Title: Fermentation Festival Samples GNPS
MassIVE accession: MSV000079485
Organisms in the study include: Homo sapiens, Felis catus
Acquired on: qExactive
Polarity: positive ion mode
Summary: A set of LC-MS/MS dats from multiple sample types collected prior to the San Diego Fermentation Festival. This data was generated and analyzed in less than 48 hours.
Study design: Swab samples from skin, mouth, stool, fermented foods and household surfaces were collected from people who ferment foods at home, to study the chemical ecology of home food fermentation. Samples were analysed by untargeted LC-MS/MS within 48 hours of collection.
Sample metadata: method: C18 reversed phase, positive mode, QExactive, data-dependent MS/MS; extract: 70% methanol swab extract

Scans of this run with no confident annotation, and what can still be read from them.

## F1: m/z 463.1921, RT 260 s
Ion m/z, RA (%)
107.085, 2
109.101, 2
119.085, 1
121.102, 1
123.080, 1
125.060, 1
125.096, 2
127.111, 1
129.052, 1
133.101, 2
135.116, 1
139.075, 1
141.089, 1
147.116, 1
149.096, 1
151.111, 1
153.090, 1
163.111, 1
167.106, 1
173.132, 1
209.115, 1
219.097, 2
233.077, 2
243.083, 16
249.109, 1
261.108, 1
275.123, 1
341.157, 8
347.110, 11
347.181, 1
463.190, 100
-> By mass alone: 173.132 C13H17+, 147.116 C11H15+, 135.116 C10H15+, 133.101 C10H13+, 125.096 C8H13O+, 125.060 C7H9O2+, 123.080 C8H11O+, 119.085 C9H11+, 109.101 C8H13+, 107.085 C8H11+. Formula: undetermined. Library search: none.

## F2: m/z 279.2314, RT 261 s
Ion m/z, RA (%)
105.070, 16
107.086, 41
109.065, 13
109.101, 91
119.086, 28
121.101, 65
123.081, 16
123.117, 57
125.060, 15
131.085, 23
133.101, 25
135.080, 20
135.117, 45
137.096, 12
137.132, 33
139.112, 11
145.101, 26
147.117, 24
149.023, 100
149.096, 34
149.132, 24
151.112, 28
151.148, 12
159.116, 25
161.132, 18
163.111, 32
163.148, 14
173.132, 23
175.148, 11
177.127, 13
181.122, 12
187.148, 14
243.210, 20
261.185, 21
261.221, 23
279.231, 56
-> By mass alone: 163.148 C12H19+, 163.111 C11H15O+, 161.132 C12H17+, 151.148 C11H19+, 151.112 C10H15O+, 149.132 C11H17+, 149.096 C10H13O+, 147.117 C11H15+, 139.112 C9H15O+, 137.132 C10H17+, 137.096 C9H13O+, 135.117 C10H15+, 135.080 C9H11O+, 133.101 C10H13+, 125.060 C7H9O2+, 123.117 C9H15+, 123.081 C8H11O+, 119.086 C9H11+, 109.101 C8H13+, 109.065 C7H9O+, 107.086 C8H11+, 105.070 C8H9+. Formula: undetermined. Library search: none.

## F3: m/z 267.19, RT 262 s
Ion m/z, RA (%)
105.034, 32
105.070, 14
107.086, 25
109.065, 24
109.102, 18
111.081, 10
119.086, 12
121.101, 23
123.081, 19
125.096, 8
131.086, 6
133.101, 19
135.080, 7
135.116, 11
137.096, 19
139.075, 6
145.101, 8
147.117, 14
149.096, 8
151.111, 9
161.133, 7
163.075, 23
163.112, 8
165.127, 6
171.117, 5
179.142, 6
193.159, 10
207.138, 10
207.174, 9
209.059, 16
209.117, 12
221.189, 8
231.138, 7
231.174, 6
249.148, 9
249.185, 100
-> By mass alone: 161.133 C12H17+, 147.117 C11H15+, 135.116 C10H15+, 133.101 C10H13+, 119.086 C9H11+, 109.102 C8H13+, 107.086 C8H11+, 105.070 C8H9+. Formula: undetermined. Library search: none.

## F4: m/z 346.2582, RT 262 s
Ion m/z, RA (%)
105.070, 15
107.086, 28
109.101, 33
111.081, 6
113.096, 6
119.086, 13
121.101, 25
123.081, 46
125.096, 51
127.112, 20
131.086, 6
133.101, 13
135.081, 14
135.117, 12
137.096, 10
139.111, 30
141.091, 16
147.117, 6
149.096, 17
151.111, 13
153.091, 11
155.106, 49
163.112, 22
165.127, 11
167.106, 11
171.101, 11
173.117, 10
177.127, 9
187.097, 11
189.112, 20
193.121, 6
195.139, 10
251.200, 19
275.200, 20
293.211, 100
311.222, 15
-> By mass alone: 171.101 C9H15O3+, 155.106 C9H15O2+, 147.117 C11H15+, 141.091 C8H13O2+, 139.111 C9H15O+, 137.096 C9H13O+, 135.117 C10H15+, 135.081 C9H11O+, 133.101 C10H13+, 131.086 C10H11+, 127.112 C8H15O+, 125.096 C8H13O+, 123.081 C8H11O+, 119.086 C9H11+, 113.096 C7H13O+, 111.081 C7H11O+, 109.101 C8H13+, 107.086 C8H11+, 105.070 C8H9+. Formula: undetermined. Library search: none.

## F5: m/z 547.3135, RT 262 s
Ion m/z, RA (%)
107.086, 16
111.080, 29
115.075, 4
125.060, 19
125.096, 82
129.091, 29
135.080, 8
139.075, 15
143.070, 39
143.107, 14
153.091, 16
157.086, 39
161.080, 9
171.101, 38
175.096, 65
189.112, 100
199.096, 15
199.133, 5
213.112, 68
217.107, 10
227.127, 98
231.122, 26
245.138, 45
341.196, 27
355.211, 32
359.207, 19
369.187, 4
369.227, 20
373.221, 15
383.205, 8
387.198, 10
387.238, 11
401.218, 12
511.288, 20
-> By mass alone: 157.086 C8H13O3+, 143.107 C8H15O2+, 143.070 C7H11O3+, 135.080 C9H11O+, 129.091 C7H13O2+, 125.096 C8H13O+, 125.060 C7H9O2+, 111.080 C7H11O+, 107.086 C8H11+. Formula: undetermined. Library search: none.

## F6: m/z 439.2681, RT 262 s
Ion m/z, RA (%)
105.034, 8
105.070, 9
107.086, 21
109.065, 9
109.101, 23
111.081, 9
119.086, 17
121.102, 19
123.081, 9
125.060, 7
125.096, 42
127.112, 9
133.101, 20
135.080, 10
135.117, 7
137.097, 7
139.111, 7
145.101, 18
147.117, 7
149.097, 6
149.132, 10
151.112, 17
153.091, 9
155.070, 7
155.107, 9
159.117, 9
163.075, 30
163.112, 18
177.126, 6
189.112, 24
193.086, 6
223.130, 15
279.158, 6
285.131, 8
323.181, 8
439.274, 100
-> By mass alone: 163.112 C11H15O+, 159.117 C12H15+, 155.107 C9H15O2+, 155.070 C8H11O3+, 151.112 C10H15O+, 149.132 C11H17+, 149.097 C10H13O+, 147.117 C11H15+, 145.101 C11H13+, 137.097 C9H13O+, 135.117 C10H15+, 135.080 C9H11O+, 133.101 C10H13+, 127.112 C8H15O+, 125.096 C8H13O+, 125.060 C7H9O2+, 123.081 C8H11O+, 119.086 C9H11+, 111.081 C7H11O+, 109.101 C8H13+, 109.065 C7H9O+, 107.086 C8H11+, 105.070 C8H9+. Formula: undetermined. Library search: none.

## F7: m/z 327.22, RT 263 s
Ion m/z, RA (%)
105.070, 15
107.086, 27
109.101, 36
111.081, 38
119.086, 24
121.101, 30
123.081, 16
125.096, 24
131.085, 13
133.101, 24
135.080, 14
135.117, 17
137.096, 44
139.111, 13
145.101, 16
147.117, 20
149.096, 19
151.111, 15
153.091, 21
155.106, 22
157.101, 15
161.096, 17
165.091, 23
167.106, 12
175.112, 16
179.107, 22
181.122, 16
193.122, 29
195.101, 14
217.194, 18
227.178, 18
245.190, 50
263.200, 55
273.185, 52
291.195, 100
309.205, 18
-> By mass alone: 149.096 C10H13O+, 147.117 C11H15+, 137.096 C9H13O+, 135.117 C10H15+, 135.080 C9H11O+, 133.101 C10H13+, 125.096 C8H13O+, 123.081 C8H11O+, 119.086 C9H11+, 111.081 C7H11O+, 109.101 C8H13+, 107.086 C8H11+, 105.070 C8H9+. Formula: undetermined. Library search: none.

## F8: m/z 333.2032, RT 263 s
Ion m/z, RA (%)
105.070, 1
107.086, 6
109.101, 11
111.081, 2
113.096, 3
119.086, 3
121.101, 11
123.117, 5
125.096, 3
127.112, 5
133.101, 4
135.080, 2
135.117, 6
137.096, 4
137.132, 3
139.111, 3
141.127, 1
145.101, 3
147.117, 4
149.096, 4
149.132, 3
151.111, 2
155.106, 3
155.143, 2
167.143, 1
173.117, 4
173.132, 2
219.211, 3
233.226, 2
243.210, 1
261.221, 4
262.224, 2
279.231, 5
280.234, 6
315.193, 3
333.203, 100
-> By mass alone: 167.143 C11H19O+, 155.143 C10H19O+, 155.106 C9H15O2+, 149.132 C11H17+, 149.096 C10H13O+, 147.117 C11H15+, 141.127 C9H17O+, 139.111 C9H15O+, 137.132 C10H17+, 137.096 C9H13O+, 135.117 C10H15+, 135.080 C9H11O+, 133.101 C10H13+, 127.112 C8H15O+, 125.096 C8H13O+, 123.117 C9H15+, 119.086 C9H11+, 113.096 C7H13O+, 111.081 C7H11O+, 109.101 C8H13+, 107.086 C8H11+, 105.070 C8H9+. Formula: undetermined. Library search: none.

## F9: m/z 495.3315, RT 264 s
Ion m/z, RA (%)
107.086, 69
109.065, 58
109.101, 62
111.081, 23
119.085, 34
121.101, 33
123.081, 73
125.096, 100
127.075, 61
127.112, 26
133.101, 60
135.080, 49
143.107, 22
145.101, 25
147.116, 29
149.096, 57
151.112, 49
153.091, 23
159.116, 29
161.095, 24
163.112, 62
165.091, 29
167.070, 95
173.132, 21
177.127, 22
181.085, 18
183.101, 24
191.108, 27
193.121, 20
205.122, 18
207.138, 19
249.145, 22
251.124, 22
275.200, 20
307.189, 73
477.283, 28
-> By mass alone: 173.132 C13H17+, 165.091 C10H13O2+, 163.112 C11H15O+, 151.112 C10H15O+, 149.096 C10H13O+, 147.116 C11H15+, 145.101 C11H13+, 143.107 C8H15O2+, 135.080 C9H11O+, 133.101 C10H13+, 127.112 C8H15O+, 127.075 C7H11O2+, 125.096 C8H13O+, 123.081 C8H11O+, 119.085 C9H11+, 111.081 C7H11O+, 109.101 C8H13+, 109.065 C7H9O+, 107.086 C8H11+. Formula: undetermined. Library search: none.

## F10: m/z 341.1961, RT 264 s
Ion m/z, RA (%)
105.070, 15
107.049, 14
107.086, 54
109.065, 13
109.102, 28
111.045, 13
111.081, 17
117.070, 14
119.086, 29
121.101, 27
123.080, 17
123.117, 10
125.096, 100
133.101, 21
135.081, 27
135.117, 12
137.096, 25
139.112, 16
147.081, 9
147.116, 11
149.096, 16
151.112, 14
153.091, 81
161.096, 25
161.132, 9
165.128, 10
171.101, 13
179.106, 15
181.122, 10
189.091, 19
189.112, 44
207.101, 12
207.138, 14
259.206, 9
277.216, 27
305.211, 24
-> By mass alone: 165.128 C11H17O+, 161.132 C12H17+, 151.112 C10H15O+, 149.096 C10H13O+, 147.116 C11H15+, 139.112 C9H15O+, 137.096 C9H13O+, 135.117 C10H15+, 135.081 C9H11O+, 133.101 C10H13+, 125.096 C8H13O+, 123.117 C9H15+, 123.080 C8H11O+, 119.086 C9H11+, 117.070 C9H9+, 111.081 C7H11O+, 111.045 C6H7O2+, 109.102 C8H13+, 109.065 C7H9O+, 107.086 C8H11+, 107.049 C7H7O+, 105.070 C8H9+. Formula: undetermined. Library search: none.

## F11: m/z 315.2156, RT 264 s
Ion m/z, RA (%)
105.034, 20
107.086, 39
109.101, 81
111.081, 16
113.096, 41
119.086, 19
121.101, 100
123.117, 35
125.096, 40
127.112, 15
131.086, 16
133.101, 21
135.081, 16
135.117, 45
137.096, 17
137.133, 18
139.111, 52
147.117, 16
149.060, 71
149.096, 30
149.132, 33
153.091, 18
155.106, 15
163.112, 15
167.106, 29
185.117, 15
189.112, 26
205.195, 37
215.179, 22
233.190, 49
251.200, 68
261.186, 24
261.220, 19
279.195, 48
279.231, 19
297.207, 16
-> By mass alone: 149.132 C11H17+, 147.117 C11H15+, 139.111 C9H15O+, 137.133 C10H17+, 137.096 C9H13O+, 135.117 C10H15+, 133.101 C10H13+, 131.086 C10H11+, 127.112 C8H15O+, 125.096 C8H13O+, 123.117 C9H15+, 119.086 C9H11+, 113.096 C7H13O+, 111.081 C7H11O+, 109.101 C8H13+, 107.086 C8H11+. Formula: undetermined. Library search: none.

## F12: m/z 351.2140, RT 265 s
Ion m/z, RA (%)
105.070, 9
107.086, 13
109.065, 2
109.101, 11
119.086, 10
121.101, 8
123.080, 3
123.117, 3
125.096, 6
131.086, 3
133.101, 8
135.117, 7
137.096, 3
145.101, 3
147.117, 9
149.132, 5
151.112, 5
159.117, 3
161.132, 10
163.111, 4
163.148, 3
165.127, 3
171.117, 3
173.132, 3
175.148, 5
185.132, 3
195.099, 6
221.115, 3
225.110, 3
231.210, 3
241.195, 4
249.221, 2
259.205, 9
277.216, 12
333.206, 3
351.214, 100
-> By mass alone: 173.132 C13H17+, 171.117 C13H15+, 165.127 C11H17O+, 163.148 C12H19+, 161.132 C12H17+, 159.117 C12H15+, 151.112 C10H15O+, 149.132 C11H17+, 147.117 C11H15+, 145.101 C11H13+, 137.096 C9H13O+, 135.117 C10H15+, 133.101 C10H13+, 131.086 C10H11+, 125.096 C8H13O+, 123.117 C9H15+, 123.080 C8H11O+, 119.086 C9H11+, 109.101 C8H13+, 109.065 C7H9O+, 107.086 C8H11+, 105.070 C8H9+. Formula: undetermined. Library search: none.

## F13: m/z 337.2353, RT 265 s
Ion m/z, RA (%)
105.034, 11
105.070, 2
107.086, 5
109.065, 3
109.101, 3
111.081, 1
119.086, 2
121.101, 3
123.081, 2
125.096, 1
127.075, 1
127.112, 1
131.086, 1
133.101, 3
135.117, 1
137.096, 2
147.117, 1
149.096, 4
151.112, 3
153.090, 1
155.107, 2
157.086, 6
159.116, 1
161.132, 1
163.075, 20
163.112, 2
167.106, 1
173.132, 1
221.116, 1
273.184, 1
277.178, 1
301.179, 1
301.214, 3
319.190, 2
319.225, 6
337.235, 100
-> By mass alone: 173.132 C13H17+, 163.112 C11H15O+, 161.132 C12H17+, 159.116 C12H15+, 157.086 C8H13O3+, 155.107 C9H15O2+, 151.112 C10H15O+, 137.096 C9H13O+, 135.117 C10H15+, 133.101 C10H13+, 131.086 C10H11+, 127.112 C8H15O+, 125.096 C8H13O+, 123.081 C8H11O+, 119.086 C9H11+, 111.081 C7H11O+, 109.101 C8H13+, 109.065 C7H9O+, 107.086 C8H11+, 105.070 C8H9+. Formula: undetermined. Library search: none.

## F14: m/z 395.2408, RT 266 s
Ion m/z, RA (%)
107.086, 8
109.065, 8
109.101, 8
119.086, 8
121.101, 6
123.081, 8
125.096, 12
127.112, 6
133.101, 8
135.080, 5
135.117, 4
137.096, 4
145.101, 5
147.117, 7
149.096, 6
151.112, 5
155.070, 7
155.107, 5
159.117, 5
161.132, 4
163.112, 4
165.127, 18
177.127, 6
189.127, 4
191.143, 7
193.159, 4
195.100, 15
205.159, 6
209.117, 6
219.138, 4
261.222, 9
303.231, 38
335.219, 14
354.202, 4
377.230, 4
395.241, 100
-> By mass alone: 165.127 C11H17O+, 163.112 C11H15O+, 161.132 C12H17+, 159.117 C12H15+, 155.107 C9H15O2+, 151.112 C10H15O+, 149.096 C10H13O+, 147.117 C11H15+, 145.101 C11H13+, 137.096 C9H13O+, 135.117 C10H15+, 135.080 C9H11O+, 133.101 C10H13+, 127.112 C8H15O+, 125.096 C8H13O+, 123.081 C8H11O+, 119.086 C9H11+, 109.101 C8H13+, 109.065 C7H9O+. Formula: undetermined. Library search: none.

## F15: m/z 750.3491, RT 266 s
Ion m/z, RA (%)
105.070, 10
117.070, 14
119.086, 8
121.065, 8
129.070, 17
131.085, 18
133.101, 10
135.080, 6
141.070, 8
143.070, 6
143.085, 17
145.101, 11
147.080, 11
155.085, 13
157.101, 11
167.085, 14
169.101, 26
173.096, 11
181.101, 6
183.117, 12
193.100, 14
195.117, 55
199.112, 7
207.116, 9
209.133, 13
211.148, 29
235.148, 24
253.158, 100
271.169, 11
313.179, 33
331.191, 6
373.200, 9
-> By mass alone: 169.101 C13H13+, 157.101 C12H13+, 155.085 C12H11+, 145.101 C11H13+, 143.085 C11H11+, 143.070 C7H11O3+, 141.070 C11H9+, 135.080 C9H11O+, 133.101 C10H13+, 131.085 C10H11+, 129.070 C10H9+, 121.065 C8H9O+, 119.086 C9H11+, 117.070 C9H9+, 105.070 C8H9+. Formula: undetermined. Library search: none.

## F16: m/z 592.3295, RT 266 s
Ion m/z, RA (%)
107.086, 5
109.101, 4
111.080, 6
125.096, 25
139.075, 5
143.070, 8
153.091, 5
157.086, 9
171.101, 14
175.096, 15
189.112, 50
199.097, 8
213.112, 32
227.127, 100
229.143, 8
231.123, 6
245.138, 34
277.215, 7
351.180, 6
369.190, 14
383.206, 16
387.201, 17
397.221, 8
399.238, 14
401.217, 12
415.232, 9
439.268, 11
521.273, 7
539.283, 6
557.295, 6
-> By mass alone: 171.101 C9H15O3+, 157.086 C8H13O3+, 143.070 C7H11O3+, 125.096 C8H13O+, 111.080 C7H11O+, 107.086 C8H11+. Formula: undetermined. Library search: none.
